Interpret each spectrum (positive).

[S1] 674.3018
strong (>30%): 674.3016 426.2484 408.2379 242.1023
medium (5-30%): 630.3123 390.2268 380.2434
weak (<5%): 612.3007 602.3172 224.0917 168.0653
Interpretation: Neutral losses: CO2 to 630.3123. Tentative formulas, best first: C31H48NO15+ (98% of fragment height). If C31H48NO15+: fragments: 630.3123 C30H48NO13+, 612.3007 C30H46NO12+, 602.3172 C29H48NO12+, 426.2484 C22H36NO7+, 408.2379 C22H34NO6+, 390.2268 C22H32NO5+, 380.2434 C21H34NO5+, 242.1023 C11H16NO5+, 224.0917 C11H14NO4+, 168.0653 C8H10NO3+. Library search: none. RT = 4.0 min

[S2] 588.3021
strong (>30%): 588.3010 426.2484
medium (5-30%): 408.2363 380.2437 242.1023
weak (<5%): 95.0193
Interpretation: Tentative composition C28H46NO12+. RT = 4.0 min.
Annotated peaks: 242.1023 C11H16NO5+ | 380.2437 C21H34NO5+ | 426.2484 C22H36NO7+ | 588.3010 C28H46NO12+ (precursor)

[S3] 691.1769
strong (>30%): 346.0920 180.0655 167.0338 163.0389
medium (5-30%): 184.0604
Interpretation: Tentative composition C30H34NaO17+. The selected precursor is its M+2 isotope peak. RT = 4.0 min

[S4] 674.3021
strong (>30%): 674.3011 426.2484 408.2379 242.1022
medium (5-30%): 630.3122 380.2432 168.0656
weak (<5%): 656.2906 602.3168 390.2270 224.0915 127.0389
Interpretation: Neutral losses: CO2 to 630.3122. Tentative formulas, best first: C31H48NO15+ (97% of fragment height). If C31H48NO15+: assigned ions: 656.2906 C31H46NO14+, 630.3122 C30H48NO13+, 602.3168 C29H48NO12+, 426.2484 C22H36NO7+, 408.2379 C22H34NO6+, 390.2270 C22H32NO5+, 380.2432 C21H34NO5+, 242.1022 C11H16NO5+, 224.0915 C11H14NO4+, 168.0656 C8H10NO3+, 127.0389 C6H7O3+. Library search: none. RT = 4.0 min

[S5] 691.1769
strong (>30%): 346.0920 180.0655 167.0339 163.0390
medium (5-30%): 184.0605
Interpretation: Tentative composition C30H34NaO17+. The selected precursor is its M+2 isotope peak. RT = 4.0 min

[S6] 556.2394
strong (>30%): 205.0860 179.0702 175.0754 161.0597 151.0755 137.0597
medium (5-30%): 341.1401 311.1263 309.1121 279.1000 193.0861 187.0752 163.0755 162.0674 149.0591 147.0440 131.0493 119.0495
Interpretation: Tentatively COc1cc(C(OC2OC(CO)C(O)C(O)C2O)C(CO)Oc2ccc(C=CCO)cc2OC)ccc1O or a related isomer (C26H34O12, [M+NH4]+). RT = 4.1 min.
Annotated peaks: 119.0495 C8H7O+ | 131.0493 C9H7O+ | 137.0597 C8H9O2+ | 147.0440 C9H7O2+ | 149.0591 C9H9O2+ | 151.0755 C9H11O2+ | 161.0597 C10H9O2+ | 162.0674 C10H10O2+• | 163.0755 C10H11O2+ | 175.0754 C11H11O2+ | 179.0702 C10H11O3+ | 187.0752 C12H11O2+ | 193.0861 C11H13O3+ | 205.0860 C12H13O3+
Ranked candidates for C26H34O12 [M+NH4]+: Citrusin A, COc1cc(C=CCO)ccc1OC(CO)C(O)c1ccc(OC2OC(CO)C(O)C(O)C2O)c(OC)c1 (0.30) | COc1ccc(C(OC2OC(CO)C(O)C(O)C2O)C(CO)Oc2ccc(C=CCO)cc2OC)cc1O (0.13) | COc1cc(C(OC2OC(CO)C(O)C(O)C2O)C(CO)Oc2ccc(C=CCO)cc2OC)ccc1O (0.11) | COc1cc(C(O)C(CO)Oc2ccc(C=CCOC3OC(CO)C(O)C(O)C3O)cc2OC)ccc1O (0.07) | COc1cc(C(O)C(COC2OC(CO)C(O)C(O)C2O)Oc2ccc(C=CCO)cc2OC)ccc1O (0.07) | other (0.32)

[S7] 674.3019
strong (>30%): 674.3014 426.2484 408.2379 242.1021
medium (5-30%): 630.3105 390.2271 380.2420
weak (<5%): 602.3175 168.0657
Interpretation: Neutral losses: CO2 to 630.3105. Tentative formulas, best first: C31H48NO15+ (89% of fragment height). If C31H48NO15+: peaks explained: 630.3105 C30H48NO13+, 602.3175 C29H48NO12+, 426.2484 C22H36NO7+, 408.2379 C22H34NO6+, 390.2271 C22H32NO5+, 380.2420 C21H34NO5+, 242.1021 C11H16NO5+, 168.0657 C8H10NO3+. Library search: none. RT = 4.1 min

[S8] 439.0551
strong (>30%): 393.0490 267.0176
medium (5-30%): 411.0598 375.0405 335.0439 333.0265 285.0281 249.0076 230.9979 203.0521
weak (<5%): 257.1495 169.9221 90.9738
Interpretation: Neutral losses: CO to 411.0598, CH2O2 to 393.0490. Tentative formulas, best first: C16H15N4O9S+ (89% of fragment height). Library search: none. RT = 4.1 min

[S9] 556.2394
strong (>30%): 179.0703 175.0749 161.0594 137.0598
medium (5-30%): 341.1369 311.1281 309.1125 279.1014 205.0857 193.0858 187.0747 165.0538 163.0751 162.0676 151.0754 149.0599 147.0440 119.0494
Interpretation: Tentatively COc1cc(C(OC2OC(CO)C(O)C(O)C2O)C(CO)Oc2ccc(C=CCO)cc2OC)ccc1O or a related isomer (C26H34O12, [M+NH4]+). RT = 4.1 min.
Annotated peaks: 119.0494 C8H7O+ | 137.0598 C8H9O2+ | 147.0440 C9H7O2+ | 149.0599 C9H9O2+ | 151.0754 C9H11O2+ | 161.0594 C10H9O2+ | 162.0676 C10H10O2+• | 163.0751 C10H11O2+ | 165.0538 C9H9O3+ | 175.0749 C11H11O2+ | 179.0703 C10H11O3+ | 187.0747 C12H11O2+ | 193.0858 C11H13O3+ | 205.0857 C12H13O3+ | 279.1014 C18H15O3+
Ranked candidates for C26H34O12 [M+NH4]+: Citrusin A, COc1cc(C=CCO)ccc1OC(CO)C(O)c1ccc(OC2OC(CO)C(O)C(O)C2O)c(OC)c1 (0.30) | COc1ccc(C(OC2OC(CO)C(O)C(O)C2O)C(CO)Oc2ccc(C=CCO)cc2OC)cc1O (0.13) | COc1cc(C(OC2OC(CO)C(O)C(O)C2O)C(CO)Oc2ccc(C=CCO)cc2OC)ccc1O (0.11) | COc1cc(C(O)C(CO)Oc2ccc(C=CCOC3OC(CO)C(O)C(O)C3O)cc2OC)ccc1O (0.07) | COc1cc(C(O)C(COC2OC(CO)C(O)C(O)C2O)Oc2ccc(C=CCO)cc2OC)ccc1O (0.07) | other (0.32)

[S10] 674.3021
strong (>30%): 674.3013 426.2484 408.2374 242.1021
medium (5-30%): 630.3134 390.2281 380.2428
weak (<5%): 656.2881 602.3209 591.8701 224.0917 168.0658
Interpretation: Neutral losses: CO2 to 630.3134. Tentative formulas, best first: C31H48NO15+ (77% of fragment height). If C31H48NO15+: peaks explained: 630.3134 C30H48NO13+, 426.2484 C22H36NO7+, 408.2374 C22H34NO6+, 390.2281 C22H32NO5+, 380.2428 C21H34NO5+, 242.1021 C11H16NO5+, 224.0917 C11H14NO4+, 168.0658 C8H10NO3+. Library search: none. RT = 4.1 min

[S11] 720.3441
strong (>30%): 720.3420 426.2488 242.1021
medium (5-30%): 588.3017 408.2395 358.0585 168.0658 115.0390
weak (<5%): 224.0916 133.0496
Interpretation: Neutral losses: C5H8O4 to 588.3017. Tentative formulas, best first: C33H54NO16+ (79% of fragment height). If C33H54NO16+: assigned ions: 588.3017 C28H46NO12+, 426.2488 C22H36NO7+, 408.2395 C22H34NO6+, 242.1021 C11H16NO5+, 224.0916 C11H14NO4+, 168.0658 C8H10NO3+, 133.0496 C5H9O4+, 115.0390 C5H7O3+. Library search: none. RT = 4.1 min

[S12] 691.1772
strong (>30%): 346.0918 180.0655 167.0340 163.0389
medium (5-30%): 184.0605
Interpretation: Tentative formulas, best first: C34H31N2O14+ (91% of fragment height). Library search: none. RT = 4.1 min

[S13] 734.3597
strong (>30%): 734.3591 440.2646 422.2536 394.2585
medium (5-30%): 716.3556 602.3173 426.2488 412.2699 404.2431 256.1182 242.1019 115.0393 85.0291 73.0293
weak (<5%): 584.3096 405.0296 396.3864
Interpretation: Tentative composition C34H56NO16+. RT = 4.1 min.
Annotated peaks: 73.0293 C3H5O2+ | 85.0291 C4H5O2+ | 115.0393 C5H7O3+ | 242.1019 C11H16NO5+ | 256.1182 C12H18NO5+ | 394.2585 C22H36NO5+ | 404.2431 C23H34NO5+ | 405.0296 C14H13O14+ | 412.2699 C22H38NO6+ | 422.2536 C23H36NO6+ | 426.2488 C22H36NO7+ | 440.2646 C23H38NO7+ | 602.3173 C29H48NO12+ | 734.3591 C34H56NO16+ (precursor)

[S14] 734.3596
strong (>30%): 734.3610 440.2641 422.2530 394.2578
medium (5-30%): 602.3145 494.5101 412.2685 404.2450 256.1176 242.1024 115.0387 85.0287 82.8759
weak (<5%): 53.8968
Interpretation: Tentative composition C34H56NO16+. RT = 4.1 min.
Annotated peaks: 85.0287 C4H5O2+ | 115.0387 C5H7O3+ | 242.1024 C11H16NO5+ | 256.1176 C12H18NO5+ | 394.2578 C22H36NO5+ | 404.2450 C23H34NO5+ | 412.2685 C22H38NO6+ | 422.2530 C23H36NO6+ | 440.2641 C23H38NO7+ | 734.3610 C34H56NO16+ (precursor)

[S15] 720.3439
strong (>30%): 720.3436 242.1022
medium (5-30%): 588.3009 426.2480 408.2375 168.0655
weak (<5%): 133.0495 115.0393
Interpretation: Neutral losses: C5H8O4 to 588.3009. Tentative formulas, best first: C33H54NO16+ (80% of fragment height). If C33H54NO16+: fragments: 588.3009 C28H46NO12+, 426.2480 C22H36NO7+, 408.2375 C22H34NO6+, 242.1022 C11H16NO5+, 168.0655 C8H10NO3+, 133.0495 C5H9O4+, 115.0393 C5H7O3+. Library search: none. RT = 4.2 min

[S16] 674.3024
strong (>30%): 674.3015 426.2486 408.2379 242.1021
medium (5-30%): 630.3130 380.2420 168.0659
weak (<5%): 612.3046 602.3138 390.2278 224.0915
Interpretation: Neutral losses: CO2 to 630.3130. Tentative formulas, best first: C31H48NO15+ (83% of fragment height). If C31H48NO15+: fragments: 630.3130 C30H48NO13+, 426.2486 C22H36NO7+, 408.2379 C22H34NO6+, 390.2278 C22H32NO5+, 380.2420 C21H34NO5+, 242.1021 C11H16NO5+, 224.0915 C11H14NO4+, 168.0659 C8H10NO3+. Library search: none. RT = 4.2 min

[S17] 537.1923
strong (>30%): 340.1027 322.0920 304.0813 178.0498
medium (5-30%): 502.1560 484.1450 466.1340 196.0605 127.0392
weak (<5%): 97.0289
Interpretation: C21H33N2O14+; most likely C21H29NO14 as [M+NH4]+. No structure assigned. RT = 4.2 min

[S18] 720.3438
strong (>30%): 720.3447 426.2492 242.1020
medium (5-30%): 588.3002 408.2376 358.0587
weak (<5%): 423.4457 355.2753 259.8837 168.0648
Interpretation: Neutral losses: C5H8O4 to 588.3002. No confident formula. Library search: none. RT = 4.2 min

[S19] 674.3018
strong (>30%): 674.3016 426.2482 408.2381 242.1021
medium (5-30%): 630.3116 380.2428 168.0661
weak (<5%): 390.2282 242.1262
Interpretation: Neutral losses: CO2 to 630.3116. Tentative formulas, best first: C31H48NO15+ (80% of fragment height). If C31H48NO15+: fragments: 630.3116 C30H48NO13+, 426.2482 C22H36NO7+, 408.2381 C22H34NO6+, 390.2282 C22H32NO5+, 380.2428 C21H34NO5+, 242.1021 C11H16NO5+, 168.0661 C8H10NO3+. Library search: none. RT = 4.2 min

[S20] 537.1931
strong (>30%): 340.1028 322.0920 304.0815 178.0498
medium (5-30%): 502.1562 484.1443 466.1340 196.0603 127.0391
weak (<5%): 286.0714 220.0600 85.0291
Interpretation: C21H33N2O14+; most likely C21H29NO14 as [M+NH4]+. No structure assigned. RT = 4.2 min.
Annotated peaks: 85.0291 C4H5O2+ | 127.0391 C6H7O3+ | 178.0498 C9H8NO3+ | 196.0603 C9H10NO4+ | 220.0600 C11H10NO4+ | 286.0714 C15H12NO5+ | 340.1028 C15H18NO8+ | 466.1340 C21H24NO11+ | 484.1443 C21H26NO12+ | 502.1562 C21H28NO13+

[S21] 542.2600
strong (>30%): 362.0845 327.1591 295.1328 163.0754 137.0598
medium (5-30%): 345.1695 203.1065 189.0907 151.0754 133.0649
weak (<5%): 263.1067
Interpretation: Tentatively Secoisolariciresinol monoglucoside, COc1cc(CC(CO)C(COC2OC(CO)C(O)C(O)C2O)Cc2ccc(O)c(OC)c2)ccc1O or a related isomer (C26H36O11, [M+NH4]+). Class: Lignan glycosides. RT = 4.2 min.
Annotated peaks: 133.0649 C9H9O+ | 137.0598 C8H9O2+ | 151.0754 C9H11O2+ | 163.0754 C10H11O2+ | 189.0907 C12H13O2+ | 203.1065 C13H15O2+ | 263.1067 C18H15O2+ | 295.1328 C19H19O3+ | 345.1695 C20H25O5+ | 362.0845 C14H18O11+•
Ranked candidates for C26H36O11 [M+NH4]+: Secoisolariciresinol monoglucoside, COc1cc(CC(CO)C(COC2OC(CO)C(O)C(O)C2O)Cc2ccc(O)c(OC)c2)ccc1O (0.41) | COc1cc(CC(CO)C(CO)Cc2ccc(OC3OC(CO)C(O)C(O)C3O)c(OC)c2)ccc1O (0.11) | other (0.48)

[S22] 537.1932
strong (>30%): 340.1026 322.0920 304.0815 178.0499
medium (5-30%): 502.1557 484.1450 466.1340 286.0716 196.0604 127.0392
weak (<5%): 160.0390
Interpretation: C21H33N2O14+; most likely C21H29NO14 as [M+NH4]+. No structure assigned. RT = 4.2 min.
Annotated peaks: 127.0392 C6H7O3+ | 160.0390 C9H6NO2+ | 178.0499 C9H8NO3+ | 196.0604 C9H10NO4+ | 286.0716 C15H12NO5+ | 340.1026 C15H18NO8+ | 466.1340 C21H24NO11+ | 484.1450 C21H26NO12+ | 502.1557 C21H28NO13+

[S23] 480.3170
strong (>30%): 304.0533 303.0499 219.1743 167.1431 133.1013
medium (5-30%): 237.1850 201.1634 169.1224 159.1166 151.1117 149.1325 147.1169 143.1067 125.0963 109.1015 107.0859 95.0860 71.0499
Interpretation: Fragments with one fitting formula: 169.1224 C10H17O2+, 167.1431 C11H19O+, 159.1166 C12H15+, 151.1117 C10H15O+, 149.1325 C11H17+, 147.1169 C11H15+, 143.1067 C8H15O2+, 133.1013 C10H13+, 125.0963 C8H13O+, 109.1015 C8H13+, 107.0859 C8H11+, 95.0860 C7H11+. No confident formula. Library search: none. RT = 4.3 min

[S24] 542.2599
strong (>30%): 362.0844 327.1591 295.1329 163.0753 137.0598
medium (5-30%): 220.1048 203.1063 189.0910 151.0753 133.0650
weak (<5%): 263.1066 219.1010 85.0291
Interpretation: Tentatively Secoisolariciresinol monoglucoside, COc1cc(CC(CO)C(COC2OC(CO)C(O)C(O)C2O)Cc2ccc(O)c(OC)c2)ccc1O or a related isomer (C26H36O11, [M+NH4]+). Class: Lignan glycosides. RT = 4.3 min.
Annotated peaks: 85.0291 C4H5O2+ | 133.0650 C9H9O+ | 137.0598 C8H9O2+ | 151.0753 C9H11O2+ | 163.0753 C10H11O2+ | 189.0910 C12H13O2+ | 203.1063 C13H15O2+ | 219.1010 C13H15O3+ | 263.1066 C18H15O2+ | 295.1329 C19H19O3+ | 362.0844 C14H18O11+•
Ranked candidates for C26H36O11 [M+NH4]+: Secoisolariciresinol monoglucoside, COc1cc(CC(CO)C(COC2OC(CO)C(O)C(O)C2O)Cc2ccc(O)c(OC)c2)ccc1O (0.41) | COc1cc(CC(CO)C(CO)Cc2ccc(OC3OC(CO)C(O)C(O)C3O)c(OC)c2)ccc1O (0.11) | other (0.48)

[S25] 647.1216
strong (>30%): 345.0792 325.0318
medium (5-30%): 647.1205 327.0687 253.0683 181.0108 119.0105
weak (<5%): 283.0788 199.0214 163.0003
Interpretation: Tentatively CC1OC(OC2C(Oc3c(-c4ccc(O)c(O)c4)oc4cc(O)cc(O)c4c3=O)OC(C(=O)O)C(O)C2O)C(O)C(O)C1O or a related isomer (C27H28O17, [M+Na]+). Class: Flavonoids. RT = 4.3 min.
Annotated peaks: 119.0105 C5H4NaO2+ | 163.0003 C6H4NaO4+ | 181.0108 C6H6NaO5+ | 199.0214 C6H8NaO6+ | 253.0683 C10H14NaO6+ | 283.0788 C11H16NaO7+ | 325.0318 C15H10NaO7+ | 327.0687 C12H16NaO9+ | 345.0792 C12H18NaO10+ | 647.1205 C27H28NaO17+ (precursor)
Ranked candidates for C27H28O17 [M+Na]+: CC1OC(OC2C(Oc3c(-c4ccc(O)c(O)c4)oc4cc(O)cc(O)c4c3=O)OC(C(=O)O)C(O)C2O)C(O)C(O)C1O (0.19) | CC1OC(C2(O)C(Oc3c(-c4ccc(O)c(O)c4)oc4cc(O)cc(O)c4c3=O)OC(C(=O)O)C(O)C2O)C(O)C(O)C1O (0.03) | other (0.78)

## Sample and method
Species: Microsorum musifolium
Instrument: Orbitrap Fusion
Setting: botanical garden, adult live plants
Material: leaf
Title: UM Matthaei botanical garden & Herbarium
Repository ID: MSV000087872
